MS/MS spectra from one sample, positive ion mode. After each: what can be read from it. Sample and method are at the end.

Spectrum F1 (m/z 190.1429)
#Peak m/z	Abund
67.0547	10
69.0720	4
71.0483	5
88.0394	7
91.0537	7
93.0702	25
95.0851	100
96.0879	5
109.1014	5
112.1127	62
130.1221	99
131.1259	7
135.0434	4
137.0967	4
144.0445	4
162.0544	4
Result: The ion is C9H20NO3+. A better scan would help confirm this. Observed at 2.4 min.
Assigned peaks: 67.0547 C5H7+ loss of C4H13NO3 | 71.0483 C4H7O+ loss of C5H13NO2 | 88.0394 C3H6NO2+ loss of C6H14O | 91.0537 C7H7+ loss of C2H13NO3 | 93.0702 C7H9+ loss of C2H11NO3 | 95.0851 C7H11+ loss of C2H9NO3 | 109.1014 C8H13+ loss of CH7NO3 | 130.1221 C7H16NO+ loss of C2H4O2

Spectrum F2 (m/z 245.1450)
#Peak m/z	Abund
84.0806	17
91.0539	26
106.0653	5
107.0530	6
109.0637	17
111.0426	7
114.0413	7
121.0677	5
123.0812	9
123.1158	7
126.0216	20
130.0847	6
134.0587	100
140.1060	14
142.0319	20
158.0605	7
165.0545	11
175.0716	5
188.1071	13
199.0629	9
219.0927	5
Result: Not annotated. Observed at 1.3 min.

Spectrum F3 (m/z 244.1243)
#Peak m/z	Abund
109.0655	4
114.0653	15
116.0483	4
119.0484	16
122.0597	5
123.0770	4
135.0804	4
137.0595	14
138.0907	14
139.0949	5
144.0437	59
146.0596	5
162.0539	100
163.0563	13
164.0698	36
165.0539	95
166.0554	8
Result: No annotation. Observed at 1.0 min.

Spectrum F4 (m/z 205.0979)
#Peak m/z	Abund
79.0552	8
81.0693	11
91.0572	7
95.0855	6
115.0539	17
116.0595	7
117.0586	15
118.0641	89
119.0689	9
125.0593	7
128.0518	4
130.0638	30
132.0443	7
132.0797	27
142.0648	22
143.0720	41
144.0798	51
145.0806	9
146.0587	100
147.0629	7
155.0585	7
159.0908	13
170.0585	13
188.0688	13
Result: Likely formula C11H12N2O2 ([M+H]+, ion C11H13N2O2+). Observed at 1.2 min.
Possible structures for C11H12N2O2 [M+H]+ (probability): Tryptophan, NC(Cc1c[nH]c2ccccc12)C(=O)O, p=0.22 | none of these, p=0.78
Assigned peaks: 81.0693 C6H9+ loss of C5H4N2O2 | 95.0855 C7H11+ loss of C4H2N2O2 | 115.0539 C9H7+ loss of C2H6N2O2 | 118.0641 C8H8N+ loss of C3H5NO2 | 125.0593 C7H9O2+ loss of C4H4N2 | 130.0638 C9H8N+ loss of C2H5NO2 | 132.0443 C8H6NO+ loss of C3H7NO | 132.0797 C9H10N+ loss of C2H3NO2 | 142.0648 C10H8N+ loss of CH5NO2 | 143.0720 C10H9N+• | 144.0798 C10H10N+ loss of CH3NO2 | 146.0587 C9H8NO+ loss of C2H5NO | 159.0908 C10H11N2+ loss of CH2O2 | 170.0585 C11H8NO+ loss of H2O + NH3 | 188.0688 C11H10NO2+ loss of NH3

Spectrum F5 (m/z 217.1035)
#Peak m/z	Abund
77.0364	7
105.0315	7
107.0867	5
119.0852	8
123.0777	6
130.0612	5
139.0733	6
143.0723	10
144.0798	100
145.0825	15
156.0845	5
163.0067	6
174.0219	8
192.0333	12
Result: By mass alone: 119.0852 C9H11+. Observed at 1.9 min.

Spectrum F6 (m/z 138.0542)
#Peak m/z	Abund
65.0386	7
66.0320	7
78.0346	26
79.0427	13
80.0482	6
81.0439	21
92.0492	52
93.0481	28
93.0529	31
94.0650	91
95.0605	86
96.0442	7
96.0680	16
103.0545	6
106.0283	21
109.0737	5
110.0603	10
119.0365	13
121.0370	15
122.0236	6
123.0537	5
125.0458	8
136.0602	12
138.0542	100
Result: The ion is C7H8NO2+. A better scan would help confirm this. Observed at 0.3 min.

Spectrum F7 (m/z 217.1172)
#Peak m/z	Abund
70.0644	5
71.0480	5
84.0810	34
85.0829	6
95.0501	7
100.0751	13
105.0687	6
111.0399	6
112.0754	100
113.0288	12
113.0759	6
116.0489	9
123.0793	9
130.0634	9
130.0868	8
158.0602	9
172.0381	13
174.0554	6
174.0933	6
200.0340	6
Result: Likely formula C9H16N2O4 ([M+H]+, ion C9H17N2O4+). Observed at 0.6 min.
Possible structures for C9H16N2O4 [M+H]+ (probability): 2,5-Bis(acetylamino)pentanoic acid, CC(=O)NCCCC(NC(C)=O)C(=O)O, p=0.13 | none of these, p=0.87
Assigned peaks: 70.0644 C4H8N+ loss of C5H9NO4 | 71.0480 C4H7O+ loss of C5H10N2O3 | 84.0810 C5H10N+ loss of C4H7NO4 | 100.0751 C5H10NO+ loss of C4H7NO3 | 105.0687 C8H9+ loss of CH8N2O4 | 112.0754 C6H10NO+ loss of C3H7NO3 | 116.0489 C8H6N+ loss of CH11NO4 | 123.0793 C8H11O+ loss of CH6N2O3

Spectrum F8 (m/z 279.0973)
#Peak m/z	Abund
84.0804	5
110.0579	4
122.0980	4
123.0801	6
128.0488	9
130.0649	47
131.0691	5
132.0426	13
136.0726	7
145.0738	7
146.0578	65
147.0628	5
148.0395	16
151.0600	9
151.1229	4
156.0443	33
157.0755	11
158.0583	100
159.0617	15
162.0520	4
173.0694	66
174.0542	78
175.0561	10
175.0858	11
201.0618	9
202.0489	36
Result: Likely formula C13H14N2O5 ([M+H]+, ion C13H15N2O5+). Observed at 0.6 min.
Possible structures for C13H14N2O5 [M+H]+ (probability): CC(=O)NC(CC1(O)C(=O)Nc2ccccc21)C(=O)O (in silico), p=0.15 | CC(=O)N1C(C(=O)O)CC2(O)c3ccccc3NC12O, p=0.05 | CC(=O)N1C(C(=O)O)CC2(O)c3cc(O)ccc3NC12, p=0.04 | none of these, p=0.76
Assigned peaks: 84.0804 C5H10N+ loss of C8H5NO5 | 123.0801 C8H11O+ loss of C5H4N2O4 | 128.0488 C9H6N+ loss of C4H9NO5 | 130.0649 C9H8N+ loss of C4H7NO5 | 151.0600 C5H11O5+ loss of C8H4N2 | 156.0443 C10H6NO+ loss of C3H9NO4 | 157.0755 C10H9N2+ loss of C3H6O5 | 158.0583 C10H8NO+ loss of C3H7NO4 | 173.0694 C10H9N2O+ loss of C3H6O4 | 174.0542 C10H8NO2+ loss of C3H7NO3 | 175.0858 C10H11N2O+ loss of C3H4O4 | 202.0489 C11H8NO3+ loss of C2H7NO2

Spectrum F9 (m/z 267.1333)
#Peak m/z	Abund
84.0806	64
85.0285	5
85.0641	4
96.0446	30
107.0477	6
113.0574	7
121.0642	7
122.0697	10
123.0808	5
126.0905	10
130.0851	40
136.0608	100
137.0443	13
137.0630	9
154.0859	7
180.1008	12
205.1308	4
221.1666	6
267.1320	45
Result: The ion is C13H19N2O4+. A better scan would help confirm this. Observed at 0.4 min.
Possible structures for C13H18N2O4 [M+H]+ (probability): CC(=O)NC(CCCCn1ccc(=O)cc1)C(=O)O (in silico), p=0.10 | CC(=O)NC(CCCC[n+]1cccc(O)c1)C(=O)[O-] (in silico), p=0.03 | none of these, p=0.87
Assigned peaks: 84.0806 C5H10N+ loss of C8H9NO4 | 85.0285 C4H5O2+ loss of C9H14N2O2 | 85.0641 C5H9O+ loss of C8H10N2O3 | 96.0446 C5H6NO+ loss of C8H13NO3 | 107.0477 C7H7O+ loss of C6H12N2O3 | 121.0642 C8H9O+ loss of C5H10N2O3 | 126.0905 C7H12NO+ loss of C6H7NO3 | 130.0851 C6H12NO2+ loss of C7H7NO2 | 154.0859 C8H12NO2+ loss of C5H7NO2 | 180.1008 C10H14NO2+ loss of C3H5NO2 | 267.1320 precursor

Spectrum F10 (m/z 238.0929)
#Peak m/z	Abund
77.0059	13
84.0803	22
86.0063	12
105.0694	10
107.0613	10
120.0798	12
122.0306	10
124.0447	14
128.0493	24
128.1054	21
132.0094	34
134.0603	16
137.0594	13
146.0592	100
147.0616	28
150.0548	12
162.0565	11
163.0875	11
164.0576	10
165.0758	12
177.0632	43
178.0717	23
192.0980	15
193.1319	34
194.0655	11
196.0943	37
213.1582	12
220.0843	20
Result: Tentative composition C9H12N5O3+. The call may need more than this one scan. Observed at 0.4 min.

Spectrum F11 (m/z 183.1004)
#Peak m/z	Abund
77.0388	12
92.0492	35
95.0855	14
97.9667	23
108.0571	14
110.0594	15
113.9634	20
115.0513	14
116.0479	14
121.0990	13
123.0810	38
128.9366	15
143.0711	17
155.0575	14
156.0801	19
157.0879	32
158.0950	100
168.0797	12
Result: Tentative composition C10H15O3+. The call may need more than this one scan. Observed at 2.1 min.

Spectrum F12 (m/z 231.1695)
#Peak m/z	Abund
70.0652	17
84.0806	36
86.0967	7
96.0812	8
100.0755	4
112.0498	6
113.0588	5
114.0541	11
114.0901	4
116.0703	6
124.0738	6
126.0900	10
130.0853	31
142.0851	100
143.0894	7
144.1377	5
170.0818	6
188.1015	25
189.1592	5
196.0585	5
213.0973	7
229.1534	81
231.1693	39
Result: Likely formula C11H22N2O3 ([M+H]+, ion C11H23N2O3+). Observed at 0.4 min.
Possible structures for C11H22N2O3 [M+H]+ (probability): 2-acetamido-6-(propylamino)hexanoic acid, CCCNCCCCC(NC(C)=O)C(=O)O, p=0.14 | 2-acetamido-6-(propan-2-ylamino)hexanoic acid, CC(=O)NC(CCCCNC(C)C)C(=O)O, p=0.07 | none of these, p=0.79
Assigned peaks: 70.0652 C4H8N+ loss of C7H15NO3 | 84.0806 C5H10N+ loss of C6H13NO3 | 86.0967 C5H12N+ loss of C6H11NO3 | 96.0812 C6H10N+ loss of C5H13NO3 | 100.0755 C5H10NO+ loss of C6H13NO2 | 113.0588 C6H9O2+ loss of C5H14N2O | 114.0541 C5H8NO2+ loss of C6H15NO | 114.0901 C6H12NO+ loss of C5H11NO2 | 116.0703 C5H10NO2+ loss of C6H13NO | 126.0900 C7H12NO+ loss of C4H11NO2 | 130.0853 C6H12NO2+ loss of C5H11NO | 142.0851 C7H12NO2+ loss of C4H11NO | 144.1377 C8H18NO+ loss of C3H5NO2 | 189.1592 C9H21N2O2+ loss of C2H2O | 231.1693 precursor

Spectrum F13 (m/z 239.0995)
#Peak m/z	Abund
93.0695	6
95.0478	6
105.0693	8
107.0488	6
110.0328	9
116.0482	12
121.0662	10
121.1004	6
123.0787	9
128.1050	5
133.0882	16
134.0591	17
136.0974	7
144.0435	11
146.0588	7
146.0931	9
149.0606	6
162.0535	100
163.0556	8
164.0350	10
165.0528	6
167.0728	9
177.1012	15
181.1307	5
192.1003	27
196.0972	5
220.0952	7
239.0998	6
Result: Likely formula C9H16N2O4 ([M+Na]+, ion C9H16N2NaO4+). This ion alone may not settle the call. Observed at 0.6 min.
Assigned peaks: 93.0695 C7H9+ loss of C2H7N2NaO4 | 95.0478 C6H7O+ loss of C3H9N2NaO3 | 105.0693 C8H9+ loss of CH7N2NaO4 | 107.0488 C7H7O+ loss of C2H9N2NaO3 | 116.0482 C8H6N+ loss of CH10NNaO4 | 121.1004 C9H13+ loss of H3N2NaO4 | 134.0591 C8H8NO+ loss of CH8NNaO3 | 144.0435 C9H6NO+ loss of H10NNaO3 | 146.0588 C9H8NO+ loss of H8NNaO3 | 146.0931 C8H13NNa+ loss of CH3NO4 | 162.0535 C9H8NO2+ loss of H8NNaO2 | 165.0528 C9H9O3+ loss of H7N2NaO | 239.0998 precursor

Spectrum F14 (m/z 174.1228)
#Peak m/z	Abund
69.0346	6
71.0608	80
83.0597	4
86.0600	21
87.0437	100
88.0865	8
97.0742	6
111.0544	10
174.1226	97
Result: Likely formula C7H15N3O2 ([M+H]+, ion C7H16N3O2+). Observed at 0.4 min.
Possible structures for C7H15N3O2 [M+H]+ (probability): 4-[[amino(dimethylamino)methylidene]amino]butanoic acid, CN(C)C(N)=NCCCC(=O)O, p=0.13 | none of these, p=0.87
Assigned peaks: 71.0608 C3H7N2+ loss of C4H9NO2 | 83.0597 C4H7N2+ loss of C3H9NO2 | 86.0600 C4H8NO+ loss of C3H8N2O | 87.0437 C4H7O2+ loss of C3H9N3 | 88.0865 C3H10N3+ loss of C4H6O2 | 111.0544 C5H7N2O+ loss of C2H9NO | 174.1226 precursor

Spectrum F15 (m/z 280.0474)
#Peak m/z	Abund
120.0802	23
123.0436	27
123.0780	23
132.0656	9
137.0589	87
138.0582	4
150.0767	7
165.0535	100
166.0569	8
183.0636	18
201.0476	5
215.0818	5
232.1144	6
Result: Formula candidates: C12H11ClN3O3+ (score 0.18, explains 58%). By mass alone: 150.0767 C6H8N5+, 123.0436 C7H7O2+, 120.0802 C8H10N+. Commonly read as 120.0802 (phenylalanine immonium), though other structures fit. Observed at 0.8 min.

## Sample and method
Organism or sample type: Mus musculus
MS platform: maXis
Preparation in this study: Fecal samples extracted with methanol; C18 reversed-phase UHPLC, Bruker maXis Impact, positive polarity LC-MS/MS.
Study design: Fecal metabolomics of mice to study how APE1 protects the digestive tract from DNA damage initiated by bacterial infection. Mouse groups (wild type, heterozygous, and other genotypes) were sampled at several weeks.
Sample metadata: material: feces; extract: methanol; method: C18 RP-UHPLC, positive mode, maXis Impact
Data set: SEED Mouse Fecal
